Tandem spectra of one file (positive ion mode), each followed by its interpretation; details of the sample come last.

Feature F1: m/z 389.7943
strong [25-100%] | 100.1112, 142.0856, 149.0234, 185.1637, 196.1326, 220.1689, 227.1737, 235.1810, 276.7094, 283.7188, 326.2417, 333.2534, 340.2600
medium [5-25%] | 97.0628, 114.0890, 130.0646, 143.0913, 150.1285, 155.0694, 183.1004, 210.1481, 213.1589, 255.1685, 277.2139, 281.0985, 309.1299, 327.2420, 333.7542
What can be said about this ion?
Small ions: 150.1285 C10H16N+, 100.1112 C6H14N+. RT 538 s.

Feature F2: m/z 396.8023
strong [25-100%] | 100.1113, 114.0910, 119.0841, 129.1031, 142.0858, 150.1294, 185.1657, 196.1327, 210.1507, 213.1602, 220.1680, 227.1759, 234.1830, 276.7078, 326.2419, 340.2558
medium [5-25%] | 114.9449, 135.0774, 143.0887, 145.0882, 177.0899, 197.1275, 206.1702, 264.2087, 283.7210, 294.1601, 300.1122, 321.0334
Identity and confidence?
Small ions: 100.1113 C6H14N+. RT 546 s.

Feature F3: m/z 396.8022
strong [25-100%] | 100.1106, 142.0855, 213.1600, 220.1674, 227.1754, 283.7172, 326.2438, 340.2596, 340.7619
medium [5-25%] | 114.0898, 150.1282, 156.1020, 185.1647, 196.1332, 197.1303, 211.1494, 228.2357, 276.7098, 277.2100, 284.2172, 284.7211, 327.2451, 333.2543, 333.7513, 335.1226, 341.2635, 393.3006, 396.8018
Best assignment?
Small ions: 150.1282 C10H16N+, 100.1106 C6H14N+. RT 558 s.

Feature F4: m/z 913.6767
strong [25-100%] | 326.2436, 340.2594, 439.3279, 453.3433, 566.4266
medium [5-25%] | 100.1108 [C6H14N+], 142.0857 [C7H12NO2+], 185.1650 [C10H21N2O+], 196.1332 [C11H18NO2+], 210.1485 [C12H20NO2+], 213.1597 [C11H21N2O2+], 227.1757, 327.2470, 341.2623, 440.3304, 454.3464, 567.4307, 679.5113
weak [0-5%] | 552.4120, 680.5133, 792.5923
Identity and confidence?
Likely formula C50H88N8O7 ([M+H]+, ion C50H89N8O7+). (p = 0.78). RT 559 s.
Structure candidates for C50H88N8O7 [M+H]+, most likely first: CC(C)C(NC(=O)C(C(C)C)N(C)C)C(=O)N(C)C(C(=O)N(C)C(C(=O)N(C)C(C(=O)N(C)C(C(=O)N(C)C(C(=O)NCCc1ccccc1)C(C)C)C(C)C)C(C)C)C(C)C)C(C)C (in silico), p=0.13; CNC(CC(C)C)C(=O)N(C)C(C(=O)NC(C(=O)N(C)C(C(=O)N(C)C(C(=O)N(C)C(C(=O)N(C)C(C(=O)NCCc1ccccc1)C(C)C)C(C)C)C(C)C)C(C)C)C(C)C)C(C)C, p=0.07; none of these, p=0.80

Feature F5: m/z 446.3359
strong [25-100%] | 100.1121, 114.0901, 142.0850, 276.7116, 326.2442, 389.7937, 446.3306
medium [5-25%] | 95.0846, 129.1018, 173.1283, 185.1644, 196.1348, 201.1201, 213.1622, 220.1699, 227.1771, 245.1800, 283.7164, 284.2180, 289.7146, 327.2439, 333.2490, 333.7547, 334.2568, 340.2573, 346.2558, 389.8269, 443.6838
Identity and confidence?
Small ions: 100.1121 C6H14N+. Formula candidates: C26H44N3O3+ (score 0.17, explains 68%). RT 566 s.

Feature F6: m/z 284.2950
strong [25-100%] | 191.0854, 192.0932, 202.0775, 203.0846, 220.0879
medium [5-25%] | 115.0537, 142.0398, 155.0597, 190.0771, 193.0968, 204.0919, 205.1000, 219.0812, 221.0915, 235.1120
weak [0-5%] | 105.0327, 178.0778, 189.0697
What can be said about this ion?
Ion formula probably C18H38NO+. This scan alone may not settle the call. Some main peaks are unassigned, so the spectrum may be mixed. RT 593 s.

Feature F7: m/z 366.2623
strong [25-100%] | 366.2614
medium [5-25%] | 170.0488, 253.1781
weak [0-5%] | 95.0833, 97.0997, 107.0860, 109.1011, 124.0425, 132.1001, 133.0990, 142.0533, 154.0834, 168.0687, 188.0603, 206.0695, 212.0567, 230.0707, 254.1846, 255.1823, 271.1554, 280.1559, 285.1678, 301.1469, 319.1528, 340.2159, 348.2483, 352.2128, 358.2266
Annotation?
Small ions: 109.1011 C8H13+, 107.0860 C8H11+, 97.0997 C7H13+. RT 617 s.

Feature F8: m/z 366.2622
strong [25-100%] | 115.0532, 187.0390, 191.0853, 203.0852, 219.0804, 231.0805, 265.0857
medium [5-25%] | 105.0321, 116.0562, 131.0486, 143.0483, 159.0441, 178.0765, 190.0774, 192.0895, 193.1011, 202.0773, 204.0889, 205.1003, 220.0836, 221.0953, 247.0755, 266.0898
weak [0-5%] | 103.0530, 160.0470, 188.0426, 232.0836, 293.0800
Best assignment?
Ion formula probably C19H37NNaO4+. Another ion of the same compound would help confirm this. RT 627 s.

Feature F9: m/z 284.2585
strong [25-100%] | 95.0841 [C7H11+], 109.0995 [C8H13+], 192.0921, 220.0882, 224.2369 [C15H30N+ (loss of C2H4O2)]
medium [5-25%] | 96.0870, 97.0999 [C7H13+], 123.1158 [C9H15+], 191.0855, 202.0768, 203.0847, 225.2407, 266.2472 [C17H32NO+ (loss of H2O)]
weak [0-5%] | 110.1034, 128.1426 [C8H18N+], 142.1580 [C9H20N+], 180.0821, 193.0963, 204.0924, 205.1000, 219.0786, 221.0914, 242.2468
Which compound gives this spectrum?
Ion formula probably C17H34NO2+. (p = 0.61). RT 635 s.

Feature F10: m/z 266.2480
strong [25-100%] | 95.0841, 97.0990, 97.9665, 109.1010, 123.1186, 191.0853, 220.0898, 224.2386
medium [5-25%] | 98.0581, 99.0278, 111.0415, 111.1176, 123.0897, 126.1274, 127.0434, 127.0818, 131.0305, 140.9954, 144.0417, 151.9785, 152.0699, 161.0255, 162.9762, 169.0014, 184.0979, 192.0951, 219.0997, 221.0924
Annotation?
Composition C17H32NO+; not identified further. This scan alone may not settle the call. Some main peaks are unassigned, so the spectrum may be mixed. RT 636 s.

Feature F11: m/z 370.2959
strong [25-100%] | 95.0842 [C7H11+], 132.1010 [C6H14NO2+]
medium [5-25%] | 97.1001 [C7H13+], 109.1001 [C8H13+], 121.1000 [C9H13+], 123.1156 [C9H15+], 133.1029, 147.1159 [C11H15+]
weak [0-5%] | 97.0633, 105.0685, 107.0846, 119.0847, 130.0857 [C6H12NO2+], 137.1319, 306.2792
What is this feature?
Ion formula probably C21H40NO4+. Likely class: Carboxylic acids and derivatives. (p = 0.80). RT 643 s.

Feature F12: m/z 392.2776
strong [25-100%] | 392.2766 [C21H39NNaO4+ precursor]
medium [5-25%] | 279.1932
weak [0-5%] | 95.0836, 108.0778 [C5H11NNa+], 109.1003 [C8H13+], 124.0422, 132.1009 [C6H14NO2+], 154.0818 [C6H13NNaO2+], 170.0488, 188.0593, 206.0702, 224.0797, 280.1963, 366.2318, 384.2440, 390.2327
Annotation?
Likely formula C21H39NO4 ([M+Na]+, ion C21H39NNaO4+). Likely class: Carboxylic acids and derivatives. Another ion of the same compound would help confirm this. (p = 0.74). RT 644 s.

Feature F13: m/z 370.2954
strong [25-100%] | 132.1011 [C6H14NO2+]
medium [5-25%] | 95.0842 [C7H11+], 97.0999 [C7H13+], 109.0999 [C8H13+], 123.1160 [C9H15+], 133.1031
weak [0-5%] | 107.0844, 119.0845, 121.1003 [C9H13+], 130.0854 [C6H12NO2+], 137.1315, 147.1164 [C11H15+], 203.1796, 306.2794, 352.2844
Annotation?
Ion formula probably C21H40NO4+. Likely class: Carboxylic acids and derivatives. (p = 0.80). RT 645 s.

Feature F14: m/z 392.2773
strong [25-100%] | 392.2769 [C21H39NNaO4+ precursor]
medium [5-25%] | 279.1931
weak [0-5%] | 95.0843, 109.1003 [C8H13+], 132.1005 [C6H14NO2+], 142.0541, 149.0223, 154.0836, 170.0492, 171.0513, 188.0596, 196.0949, 206.0701, 212.0601, 280.1969, 366.2316, 374.2647 [C21H37NNaO3+ (loss of H2O)], 384.2420
Best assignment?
Ion formula probably C21H39NNaO4+. Another ion of the same compound would help confirm this. (p = 0.57). RT 645 s.

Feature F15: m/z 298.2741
strong [25-100%] | 95.0841 [C7H11+], 109.1000 [C8H13+], 238.2526 [C16H32N+ (loss of C2H4O2)]
medium [5-25%] | 97.0998 [C7H13+], 123.1160 [C9H15+], 239.2560, 280.2633 [C18H34NO+ (loss of H2O)]
weak [0-5%] | 96.0874
Identity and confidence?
Likely formula C18H35NO2 ([M+H]+, ion C18H36NO2+). (p = 0.73). RT 650 s.
Structure candidates for C18H35NO2 [M+H]+, most likely first: CC(=O)NCCCCCCCC=CCCCCCCCO (in silico), p=0.12; C=CCCCCCCCCCCCC(O)C(C)NC(C)=O (in silico), p=0.03; none of these, p=0.85

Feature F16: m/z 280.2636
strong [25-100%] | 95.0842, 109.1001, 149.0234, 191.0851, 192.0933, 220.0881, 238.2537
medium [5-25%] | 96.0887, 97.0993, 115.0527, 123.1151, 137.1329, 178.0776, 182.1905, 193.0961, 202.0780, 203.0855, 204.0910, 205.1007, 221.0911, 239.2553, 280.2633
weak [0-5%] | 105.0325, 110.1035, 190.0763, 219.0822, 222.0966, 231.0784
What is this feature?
Neutral losses: C2H2O to 238.2537. Small ions: 137.1329 C10H17+, 97.0993 C7H13+. RT 651 s.

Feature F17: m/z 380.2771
strong [25-100%] | 380.2762 [C20H39NNaO4+ precursor]
medium [5-25%] | 267.1927
weak [0-5%] | 97.0996 [C7H13+], 107.0841, 108.0109, 119.0835, 121.1004, 124.0413, 126.0220, 132.1011 [C6H14NO2+], 140.0362, 142.0522, 148.0206, 154.0828 [C6H13NNaO2+], 170.0478, 188.0594, 196.0934, 196.1341, 206.0692, 212.0591, 230.0705, 267.2243, 268.1967, 334.2732, 354.2294, 366.2317, 372.2408
Annotation?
Likely formula C20H39NO4 ([M+Na]+, ion C20H39NNaO4+). Another ion of the same compound would help confirm this. (p = 0.80). RT 657 s.

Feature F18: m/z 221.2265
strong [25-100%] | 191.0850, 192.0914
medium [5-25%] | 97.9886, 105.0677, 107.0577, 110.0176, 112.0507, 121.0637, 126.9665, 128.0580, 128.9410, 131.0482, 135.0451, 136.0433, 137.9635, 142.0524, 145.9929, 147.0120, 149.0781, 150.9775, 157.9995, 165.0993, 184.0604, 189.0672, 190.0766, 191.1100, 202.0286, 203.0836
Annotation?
Unknown. RT 669 s.

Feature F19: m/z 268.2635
strong [25-100%] | 226.2524 [C15H32N+ (loss of C2H2O)]
medium [5-25%] | 97.0997 [C7H13+], 167.0743, 180.0816, 227.2554, 268.2625 [C17H34NO+ precursor]
weak [0-5%] | 111.1156 [C8H15+]
Which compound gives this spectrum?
Composition C17H34NO+; not identified further. This scan alone may not settle the call. (p = 0.95). RT 673 s.
Structure candidates for C17H33NO [M+H]+, most likely first: CCCCC=CCCCCCCCCCNC(C)=O (in silico), p=0.13; none of these, p=0.87

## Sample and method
Organism: Photorhabdus or Xenorhabdus
Mass spectrometer: impact
Study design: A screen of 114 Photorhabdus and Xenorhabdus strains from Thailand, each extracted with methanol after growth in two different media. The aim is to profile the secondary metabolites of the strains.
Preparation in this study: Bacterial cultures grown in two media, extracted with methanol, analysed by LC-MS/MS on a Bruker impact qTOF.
Extract: methanol
Material: bacterial culture extract
Method: Bruker impact qTOF LC-MS/MS
Study: PhotoXeno Thai screen
Repository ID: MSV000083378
